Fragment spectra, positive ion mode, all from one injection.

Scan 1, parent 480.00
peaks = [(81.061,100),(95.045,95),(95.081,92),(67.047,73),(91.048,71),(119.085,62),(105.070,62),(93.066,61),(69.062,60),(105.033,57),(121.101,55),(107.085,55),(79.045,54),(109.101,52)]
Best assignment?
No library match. No formula scored well. Small ions: 121.101 C9H13+, 119.085 C9H11+, 109.101 C8H13+, 107.085 C8H11+, 105.070 C8H9+, 105.033 C7H5O+. Possible markers: 105.033 (benzoyl). Retention 1110 s.

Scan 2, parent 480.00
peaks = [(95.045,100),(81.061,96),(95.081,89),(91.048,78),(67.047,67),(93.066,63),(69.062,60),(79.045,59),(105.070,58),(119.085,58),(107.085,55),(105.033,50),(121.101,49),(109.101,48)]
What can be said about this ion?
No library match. No formula scored well. Small ions: 121.101 C9H13+, 119.085 C9H11+, 109.101 C8H13+, 107.085 C8H11+, 105.070 C8H9+, 105.033 C7H5O+. Possible markers: 105.033 (benzoyl). Retention 1111 s.

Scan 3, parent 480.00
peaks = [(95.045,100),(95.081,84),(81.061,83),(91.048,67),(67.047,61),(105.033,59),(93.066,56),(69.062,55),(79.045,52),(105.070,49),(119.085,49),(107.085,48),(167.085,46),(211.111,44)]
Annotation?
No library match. No formula scored well. Small ions: 119.085 C9H11+, 107.085 C8H11+, 105.070 C8H9+, 105.033 C7H5O+. Possible markers: 105.033 (benzoyl). Retention 1111 s.

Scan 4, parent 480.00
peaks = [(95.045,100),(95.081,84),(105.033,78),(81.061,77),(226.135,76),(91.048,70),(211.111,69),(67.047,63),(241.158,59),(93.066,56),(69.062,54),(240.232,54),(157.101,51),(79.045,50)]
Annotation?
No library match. No formula scored well. Small ions: 105.033 C7H5O+. Possible markers: 105.033 (benzoyl). Retention 1112 s.

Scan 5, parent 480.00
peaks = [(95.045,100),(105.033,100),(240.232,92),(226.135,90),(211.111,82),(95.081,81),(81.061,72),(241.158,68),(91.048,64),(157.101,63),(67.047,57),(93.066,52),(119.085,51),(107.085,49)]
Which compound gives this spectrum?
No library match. No formula scored well. Small ions: 119.085 C9H11+, 107.085 C8H11+, 105.033 C7H5O+. Possible markers: 105.033 (benzoyl). Retention 1112 s.

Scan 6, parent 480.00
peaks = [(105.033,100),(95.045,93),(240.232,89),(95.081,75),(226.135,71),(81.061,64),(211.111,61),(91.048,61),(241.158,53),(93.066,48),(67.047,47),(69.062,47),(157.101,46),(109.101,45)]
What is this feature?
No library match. No formula scored well. Small ions: 109.101 C8H13+, 105.033 C7H5O+. Possible markers: 105.033 (benzoyl). Retention 1113 s.

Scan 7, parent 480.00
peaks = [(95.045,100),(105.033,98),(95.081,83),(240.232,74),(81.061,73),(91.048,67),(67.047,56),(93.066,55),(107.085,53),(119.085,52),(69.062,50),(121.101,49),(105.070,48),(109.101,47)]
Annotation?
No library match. No formula scored well. Small ions: 121.101 C9H13+, 119.085 C9H11+, 109.101 C8H13+, 107.085 C8H11+, 105.070 C8H9+, 105.033 C7H5O+. Possible markers: 105.033 (benzoyl). Retention 1113 s.

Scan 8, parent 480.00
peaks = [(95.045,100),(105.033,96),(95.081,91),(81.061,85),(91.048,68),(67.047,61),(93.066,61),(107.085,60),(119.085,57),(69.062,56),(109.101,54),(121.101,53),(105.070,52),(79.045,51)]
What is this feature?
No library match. No formula scored well. Small ions: 121.101 C9H13+, 119.085 C9H11+, 109.101 C8H13+, 107.085 C8H11+, 105.070 C8H9+, 105.033 C7H5O+. Possible markers: 105.033 (benzoyl). Retention 1114 s.

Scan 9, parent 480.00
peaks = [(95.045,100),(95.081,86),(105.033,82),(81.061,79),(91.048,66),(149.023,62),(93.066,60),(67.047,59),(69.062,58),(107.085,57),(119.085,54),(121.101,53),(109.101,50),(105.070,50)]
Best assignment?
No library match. No formula scored well. Small ions: 149.023 C8H5O3+, 121.101 C9H13+, 119.085 C9H11+, 109.101 C8H13+, 107.085 C8H11+, 105.070 C8H9+, 105.033 C7H5O+. Possible markers: 149.023 (phthalate), 105.033 (benzoyl). Retention 1114 s.

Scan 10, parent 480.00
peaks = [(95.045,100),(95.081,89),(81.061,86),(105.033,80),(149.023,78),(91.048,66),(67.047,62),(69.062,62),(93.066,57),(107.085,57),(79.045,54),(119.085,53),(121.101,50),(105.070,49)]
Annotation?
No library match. No formula scored well. Small ions: 149.023 C8H5O3+, 121.101 C9H13+, 119.085 C9H11+, 107.085 C8H11+, 105.070 C8H9+, 105.033 C7H5O+. Possible markers: 149.023 (phthalate), 105.033 (benzoyl). Retention 1115 s.

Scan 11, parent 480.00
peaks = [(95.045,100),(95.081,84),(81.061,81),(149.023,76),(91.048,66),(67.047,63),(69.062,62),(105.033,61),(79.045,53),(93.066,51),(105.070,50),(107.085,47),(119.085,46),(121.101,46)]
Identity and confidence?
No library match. No formula scored well. Small ions: 149.023 C8H5O3+, 121.101 C9H13+, 119.085 C9H11+, 107.085 C8H11+, 105.070 C8H9+, 105.033 C7H5O+. Possible markers: 149.023 (phthalate), 105.033 (benzoyl). Retention 1116 s.

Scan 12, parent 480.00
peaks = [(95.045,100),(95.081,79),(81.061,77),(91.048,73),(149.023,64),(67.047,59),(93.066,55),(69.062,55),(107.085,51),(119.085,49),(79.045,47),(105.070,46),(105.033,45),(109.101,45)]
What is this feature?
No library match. No formula scored well. Small ions: 149.023 C8H5O3+, 119.085 C9H11+, 109.101 C8H13+, 107.085 C8H11+, 105.070 C8H9+, 105.033 C7H5O+. Possible markers: 149.023 (phthalate), 105.033 (benzoyl). Retention 1116 s.

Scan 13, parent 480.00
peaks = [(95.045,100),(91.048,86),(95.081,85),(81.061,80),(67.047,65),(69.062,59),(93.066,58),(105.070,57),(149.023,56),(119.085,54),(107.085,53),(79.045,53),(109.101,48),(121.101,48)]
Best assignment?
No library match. No formula scored well. Small ions: 149.023 C8H5O3+, 121.101 C9H13+, 119.085 C9H11+, 109.101 C8H13+, 107.085 C8H11+, 105.070 C8H9+. Possible markers: 149.023 (phthalate). Retention 1117 s.

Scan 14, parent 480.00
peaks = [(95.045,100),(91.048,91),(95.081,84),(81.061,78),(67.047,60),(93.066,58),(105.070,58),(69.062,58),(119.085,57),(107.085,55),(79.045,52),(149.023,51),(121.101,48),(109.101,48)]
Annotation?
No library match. No formula scored well. Small ions: 149.023 C8H5O3+, 121.101 C9H13+, 119.085 C9H11+, 109.101 C8H13+, 107.085 C8H11+, 105.070 C8H9+. Possible markers: 149.023 (phthalate). Retention 1117 s.

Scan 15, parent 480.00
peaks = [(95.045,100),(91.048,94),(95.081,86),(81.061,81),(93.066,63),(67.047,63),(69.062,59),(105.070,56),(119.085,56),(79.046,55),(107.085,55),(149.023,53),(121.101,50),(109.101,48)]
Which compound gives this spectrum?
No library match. No formula scored well. Small ions: 149.023 C8H5O3+, 121.101 C9H13+, 119.085 C9H11+, 109.101 C8H13+, 107.085 C8H11+, 105.070 C8H9+. Possible markers: 149.023 (phthalate). Retention 1118 s.

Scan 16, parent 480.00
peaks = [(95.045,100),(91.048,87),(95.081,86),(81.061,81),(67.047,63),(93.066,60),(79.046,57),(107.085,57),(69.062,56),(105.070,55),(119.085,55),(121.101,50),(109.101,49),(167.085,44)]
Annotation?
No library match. No formula scored well. Small ions: 121.101 C9H13+, 119.085 C9H11+, 109.101 C8H13+, 107.085 C8H11+, 105.070 C8H9+. Retention 1118 s.

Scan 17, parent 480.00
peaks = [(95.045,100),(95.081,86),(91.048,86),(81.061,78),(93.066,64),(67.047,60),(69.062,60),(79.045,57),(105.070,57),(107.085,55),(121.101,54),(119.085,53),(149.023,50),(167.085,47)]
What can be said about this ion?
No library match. No formula scored well. Small ions: 149.023 C8H5O3+, 121.101 C9H13+, 119.085 C9H11+, 107.085 C8H11+, 105.070 C8H9+. Possible markers: 149.023 (phthalate). Retention 1119 s.

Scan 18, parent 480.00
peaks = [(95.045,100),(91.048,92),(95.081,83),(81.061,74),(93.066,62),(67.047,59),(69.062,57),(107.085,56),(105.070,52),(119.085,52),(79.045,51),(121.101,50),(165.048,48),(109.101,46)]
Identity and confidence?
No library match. No formula scored well. Small ions: 121.101 C9H13+, 119.085 C9H11+, 109.101 C8H13+, 107.085 C8H11+, 105.070 C8H9+. Retention 1119 s.

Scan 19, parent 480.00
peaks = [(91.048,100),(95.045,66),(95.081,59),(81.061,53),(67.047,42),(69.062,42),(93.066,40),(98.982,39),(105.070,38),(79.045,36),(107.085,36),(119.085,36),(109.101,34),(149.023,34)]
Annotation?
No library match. No formula scored well. Small ions: 149.023 C8H5O3+, 119.085 C9H11+, 109.101 C8H13+, 107.085 C8H11+, 105.070 C8H9+. Possible markers: 149.023 (phthalate). Retention 1120 s.

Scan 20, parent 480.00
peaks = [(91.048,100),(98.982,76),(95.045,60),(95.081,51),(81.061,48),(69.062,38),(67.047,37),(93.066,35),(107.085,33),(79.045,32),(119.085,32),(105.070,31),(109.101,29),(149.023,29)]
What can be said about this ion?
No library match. No formula scored well. Small ions: 149.023 C8H5O3+, 119.085 C9H11+, 109.101 C8H13+, 107.085 C8H11+, 105.070 C8H9+. Possible markers: 149.023 (phthalate). Retention 1121 s.

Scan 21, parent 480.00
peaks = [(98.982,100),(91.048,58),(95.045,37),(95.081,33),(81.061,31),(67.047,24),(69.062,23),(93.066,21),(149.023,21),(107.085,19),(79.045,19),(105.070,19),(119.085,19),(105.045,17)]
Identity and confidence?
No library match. No formula scored well. Small ions: 149.023 C8H5O3+, 119.085 C9H11+, 107.085 C8H11+, 105.070 C8H9+, 105.045 C6H5N2+. Possible markers: 149.023 (phthalate). Retention 1121 s.

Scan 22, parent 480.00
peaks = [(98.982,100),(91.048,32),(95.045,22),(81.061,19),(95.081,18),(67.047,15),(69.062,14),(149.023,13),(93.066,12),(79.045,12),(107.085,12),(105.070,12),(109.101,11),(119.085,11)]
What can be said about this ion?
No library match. No formula scored well. Small ions: 149.023 C8H5O3+, 119.085 C9H11+, 109.101 C8H13+, 107.085 C8H11+, 105.070 C8H9+. Retention 1122 s.

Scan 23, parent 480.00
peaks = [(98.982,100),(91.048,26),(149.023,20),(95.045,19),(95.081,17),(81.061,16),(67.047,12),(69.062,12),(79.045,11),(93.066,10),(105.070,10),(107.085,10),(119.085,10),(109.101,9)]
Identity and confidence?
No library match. No formula scored well. Small ions: 149.023 C8H5O3+, 119.085 C9H11+, 109.101 C8H13+, 107.085 C8H11+, 105.070 C8H9+. Possible markers: 149.023 (phthalate). Retention 1122 s.

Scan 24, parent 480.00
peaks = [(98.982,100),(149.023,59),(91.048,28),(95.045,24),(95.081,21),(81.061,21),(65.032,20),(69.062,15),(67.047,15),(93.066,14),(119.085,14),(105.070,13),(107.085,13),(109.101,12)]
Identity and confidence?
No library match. No formula scored well. Small ions: 149.023 C8H5O3+, 119.085 C9H11+, 109.101 C8H13+, 107.085 C8H11+, 105.070 C8H9+. Possible markers: 149.023 (phthalate). Retention 1123 s.

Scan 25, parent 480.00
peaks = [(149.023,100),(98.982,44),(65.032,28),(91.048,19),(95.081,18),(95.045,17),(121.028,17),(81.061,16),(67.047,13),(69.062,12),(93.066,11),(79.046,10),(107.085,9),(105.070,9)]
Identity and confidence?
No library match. No formula scored well. Small ions: 149.023 C8H5O3+, 121.028 C7H5O2+, 107.085 C8H11+, 105.070 C8H9+. Possible markers: 149.023 (phthalate). Retention 1124 s.

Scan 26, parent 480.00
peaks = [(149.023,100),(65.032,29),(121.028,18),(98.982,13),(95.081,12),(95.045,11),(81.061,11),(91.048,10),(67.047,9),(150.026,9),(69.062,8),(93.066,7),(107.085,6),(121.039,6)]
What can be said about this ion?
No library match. No formula scored well. Small ions: 149.023 C8H5O3+, 121.039 C6H5N2O+, 121.028 C7H5O2+, 107.085 C8H11+. Possible markers: 149.023 (phthalate). Retention 1124 s.

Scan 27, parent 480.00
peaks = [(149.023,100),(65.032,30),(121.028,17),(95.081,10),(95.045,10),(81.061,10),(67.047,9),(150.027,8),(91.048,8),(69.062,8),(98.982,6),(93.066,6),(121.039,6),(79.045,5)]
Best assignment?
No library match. No formula scored well. Small ions: 149.023 C8H5O3+, 121.039 C6H5N2O+, 121.028 C7H5O2+. Possible markers: 149.023 (phthalate). Retention 1125 s.

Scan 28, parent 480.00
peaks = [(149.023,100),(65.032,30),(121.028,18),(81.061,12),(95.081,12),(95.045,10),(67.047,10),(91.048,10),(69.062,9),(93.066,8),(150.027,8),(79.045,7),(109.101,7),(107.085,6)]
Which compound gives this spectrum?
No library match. No formula scored well. Small ions: 149.023 C8H5O3+, 109.101 C8H13+, 107.085 C8H11+. Possible markers: 149.023 (phthalate). Retention 1125 s.

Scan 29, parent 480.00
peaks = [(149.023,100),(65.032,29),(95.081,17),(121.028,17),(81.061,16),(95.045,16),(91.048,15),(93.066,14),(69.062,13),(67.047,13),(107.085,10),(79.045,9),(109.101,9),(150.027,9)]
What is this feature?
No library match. No formula scored well. Small ions: 149.023 C8H5O3+, 109.101 C8H13+, 107.085 C8H11+. Possible markers: 149.023 (phthalate). Retention 1126 s.

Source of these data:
Source given for the study: Water
Study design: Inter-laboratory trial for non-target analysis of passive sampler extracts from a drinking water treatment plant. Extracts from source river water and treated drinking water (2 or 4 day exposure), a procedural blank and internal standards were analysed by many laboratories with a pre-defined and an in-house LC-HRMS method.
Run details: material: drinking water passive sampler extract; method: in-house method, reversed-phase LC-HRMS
